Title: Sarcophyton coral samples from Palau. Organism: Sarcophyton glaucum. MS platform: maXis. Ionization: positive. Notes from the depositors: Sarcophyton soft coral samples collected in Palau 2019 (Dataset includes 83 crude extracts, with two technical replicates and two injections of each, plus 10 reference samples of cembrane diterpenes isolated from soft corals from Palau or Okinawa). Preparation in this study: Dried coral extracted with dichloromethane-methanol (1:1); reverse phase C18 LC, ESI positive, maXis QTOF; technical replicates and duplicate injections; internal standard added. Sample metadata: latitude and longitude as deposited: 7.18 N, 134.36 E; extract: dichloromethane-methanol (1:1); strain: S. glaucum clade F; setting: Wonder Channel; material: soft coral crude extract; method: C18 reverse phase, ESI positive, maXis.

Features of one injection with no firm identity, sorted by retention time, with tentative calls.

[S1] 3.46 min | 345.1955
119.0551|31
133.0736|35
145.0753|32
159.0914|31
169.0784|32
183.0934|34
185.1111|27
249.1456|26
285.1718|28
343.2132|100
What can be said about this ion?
No confident formula. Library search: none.

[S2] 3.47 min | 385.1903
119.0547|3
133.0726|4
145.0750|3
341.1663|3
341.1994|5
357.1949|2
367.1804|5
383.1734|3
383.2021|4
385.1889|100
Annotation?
Losses from the precursor: CO to 357.1949, CO2 to 341.1994. No confident formula. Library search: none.

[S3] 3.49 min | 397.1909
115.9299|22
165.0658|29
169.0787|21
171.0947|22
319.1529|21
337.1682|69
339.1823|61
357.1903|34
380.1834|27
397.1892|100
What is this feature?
Losses from the precursor: C2H4O2 to 337.1682. No confident formula. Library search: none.

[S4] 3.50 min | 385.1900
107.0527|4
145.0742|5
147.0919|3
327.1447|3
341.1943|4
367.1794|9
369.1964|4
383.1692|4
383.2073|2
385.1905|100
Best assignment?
Losses from the precursor: H2O to 367.1794. No confident formula. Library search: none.

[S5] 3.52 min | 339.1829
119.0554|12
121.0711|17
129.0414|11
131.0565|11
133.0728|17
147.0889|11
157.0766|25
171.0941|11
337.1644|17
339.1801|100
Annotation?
Small ions: 157.0766 C10H9N2+. No confident formula. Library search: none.

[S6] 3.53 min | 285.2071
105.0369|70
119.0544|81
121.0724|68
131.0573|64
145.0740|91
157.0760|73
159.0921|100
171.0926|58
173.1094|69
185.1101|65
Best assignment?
Small ions: 157.0760 C10H9N2+. No confident formula. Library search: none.

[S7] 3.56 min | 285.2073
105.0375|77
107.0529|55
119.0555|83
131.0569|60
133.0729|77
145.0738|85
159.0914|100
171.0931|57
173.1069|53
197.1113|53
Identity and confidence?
Small ions: 173.1069 C11H13N2+. No confident formula. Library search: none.

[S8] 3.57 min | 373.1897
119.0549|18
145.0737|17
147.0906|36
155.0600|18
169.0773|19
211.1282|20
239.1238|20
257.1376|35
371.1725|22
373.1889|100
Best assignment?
No confident formula. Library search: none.

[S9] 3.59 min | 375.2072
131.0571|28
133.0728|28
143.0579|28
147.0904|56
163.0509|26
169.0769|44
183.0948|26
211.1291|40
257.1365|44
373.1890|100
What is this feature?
No confident formula. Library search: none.

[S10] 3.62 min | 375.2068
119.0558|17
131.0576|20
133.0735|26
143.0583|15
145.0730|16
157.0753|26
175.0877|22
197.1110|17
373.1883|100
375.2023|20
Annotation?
No confident formula. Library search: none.

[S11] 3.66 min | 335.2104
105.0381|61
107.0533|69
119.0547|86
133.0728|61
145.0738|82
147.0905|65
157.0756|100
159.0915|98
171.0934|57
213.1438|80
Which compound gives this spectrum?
Small ions: 157.0756 C10H9N2+. No confident formula. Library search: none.

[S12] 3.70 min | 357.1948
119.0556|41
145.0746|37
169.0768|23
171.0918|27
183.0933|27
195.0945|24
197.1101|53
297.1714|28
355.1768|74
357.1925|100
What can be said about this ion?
Small ions: 171.0918 C11H11N2+. No confident formula. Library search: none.

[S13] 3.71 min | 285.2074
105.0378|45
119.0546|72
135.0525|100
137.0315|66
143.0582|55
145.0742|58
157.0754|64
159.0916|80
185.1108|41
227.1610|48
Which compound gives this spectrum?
No confident formula. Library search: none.

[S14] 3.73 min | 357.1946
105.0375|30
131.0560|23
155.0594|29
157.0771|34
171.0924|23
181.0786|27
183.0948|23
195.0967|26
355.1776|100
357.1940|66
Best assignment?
Tentative formulas, best first: C17H30N2O4P+ (34% of fragment height). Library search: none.

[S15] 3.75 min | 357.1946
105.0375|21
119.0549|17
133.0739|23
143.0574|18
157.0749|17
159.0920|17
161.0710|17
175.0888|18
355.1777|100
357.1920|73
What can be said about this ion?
Tentative formulas, best first: C17H30N2O4P+ (50% of fragment height). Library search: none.

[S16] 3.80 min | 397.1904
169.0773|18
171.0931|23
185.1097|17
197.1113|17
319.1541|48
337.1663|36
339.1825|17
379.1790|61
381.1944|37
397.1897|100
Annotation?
Losses from the precursor: H2O to 379.1790. No confident formula. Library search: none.

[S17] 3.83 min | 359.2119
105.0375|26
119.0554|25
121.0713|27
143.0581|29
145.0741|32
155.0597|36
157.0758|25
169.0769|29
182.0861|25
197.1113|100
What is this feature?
Small ions: 157.0758 C10H9N2+. No confident formula. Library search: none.

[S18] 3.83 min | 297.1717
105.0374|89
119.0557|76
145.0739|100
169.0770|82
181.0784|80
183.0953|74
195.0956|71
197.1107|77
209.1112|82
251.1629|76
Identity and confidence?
No confident formula. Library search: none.

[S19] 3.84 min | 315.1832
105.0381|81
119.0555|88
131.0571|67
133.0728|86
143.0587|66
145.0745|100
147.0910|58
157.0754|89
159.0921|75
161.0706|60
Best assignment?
No confident formula. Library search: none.

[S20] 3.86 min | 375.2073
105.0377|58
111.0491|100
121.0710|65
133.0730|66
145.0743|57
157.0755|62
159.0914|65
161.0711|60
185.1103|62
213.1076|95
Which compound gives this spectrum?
Small ions: 157.0755 C10H9N2+. No confident formula. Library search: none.

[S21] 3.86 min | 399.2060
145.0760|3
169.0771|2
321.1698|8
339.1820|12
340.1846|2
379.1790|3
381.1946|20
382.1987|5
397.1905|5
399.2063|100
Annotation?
Losses from the precursor: H2O to 381.1946. Small ions: 145.0760 C9H9N2+. No confident formula. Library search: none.

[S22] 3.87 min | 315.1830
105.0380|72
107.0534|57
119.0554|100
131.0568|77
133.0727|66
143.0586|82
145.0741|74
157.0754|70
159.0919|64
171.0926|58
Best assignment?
No confident formula. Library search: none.

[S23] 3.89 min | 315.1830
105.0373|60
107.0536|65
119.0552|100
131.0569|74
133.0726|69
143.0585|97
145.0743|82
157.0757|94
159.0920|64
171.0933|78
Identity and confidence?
Small ions: 157.0757 C10H9N2+. No confident formula. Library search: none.

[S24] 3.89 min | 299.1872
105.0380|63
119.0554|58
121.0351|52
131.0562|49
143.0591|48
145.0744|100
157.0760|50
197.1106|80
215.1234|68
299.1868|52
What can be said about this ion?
Small ions: 157.0760 C10H9N2+. No confident formula. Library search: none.

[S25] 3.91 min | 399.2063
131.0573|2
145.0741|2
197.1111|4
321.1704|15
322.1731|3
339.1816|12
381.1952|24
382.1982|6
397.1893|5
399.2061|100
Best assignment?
Losses from the precursor: H2O to 381.1952. No confident formula. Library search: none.

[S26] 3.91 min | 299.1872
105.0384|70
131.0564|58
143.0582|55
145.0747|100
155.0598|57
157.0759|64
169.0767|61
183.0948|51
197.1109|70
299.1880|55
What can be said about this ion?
Small ions: 157.0759 C10H9N2+. No confident formula. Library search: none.

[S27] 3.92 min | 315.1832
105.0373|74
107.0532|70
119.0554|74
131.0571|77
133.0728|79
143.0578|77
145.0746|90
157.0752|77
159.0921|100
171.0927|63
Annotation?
No confident formula. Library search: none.

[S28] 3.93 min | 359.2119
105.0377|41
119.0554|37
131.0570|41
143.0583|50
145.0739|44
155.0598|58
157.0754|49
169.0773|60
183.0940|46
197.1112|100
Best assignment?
No confident formula. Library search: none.

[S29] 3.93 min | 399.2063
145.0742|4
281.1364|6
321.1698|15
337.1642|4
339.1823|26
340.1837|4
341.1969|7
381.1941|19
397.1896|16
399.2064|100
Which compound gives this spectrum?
Losses from the precursor: H2O to 381.1941. No confident formula. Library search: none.

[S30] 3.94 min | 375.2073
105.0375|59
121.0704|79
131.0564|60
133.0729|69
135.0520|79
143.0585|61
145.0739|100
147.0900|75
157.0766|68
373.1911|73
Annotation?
Small ions: 157.0766 C10H9N2+. No confident formula. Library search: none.

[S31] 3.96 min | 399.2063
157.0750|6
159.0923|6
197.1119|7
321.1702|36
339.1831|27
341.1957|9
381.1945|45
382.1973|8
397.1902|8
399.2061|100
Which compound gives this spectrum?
Losses from the precursor: H2O to 381.1945. No confident formula. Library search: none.

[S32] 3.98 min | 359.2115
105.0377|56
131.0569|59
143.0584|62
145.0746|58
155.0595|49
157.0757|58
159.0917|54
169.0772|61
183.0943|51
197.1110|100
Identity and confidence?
Small ions: 157.0757 C10H9N2+. No confident formula. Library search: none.

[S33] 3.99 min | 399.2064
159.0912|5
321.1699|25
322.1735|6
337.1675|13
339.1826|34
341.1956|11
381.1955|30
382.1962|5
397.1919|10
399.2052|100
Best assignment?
Losses from the precursor: H2O to 381.1955. No confident formula. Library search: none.

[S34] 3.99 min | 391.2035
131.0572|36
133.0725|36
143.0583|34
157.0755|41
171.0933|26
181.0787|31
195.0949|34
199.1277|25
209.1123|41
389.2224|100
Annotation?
Small ions: 157.0755 C10H9N2+. No confident formula. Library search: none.
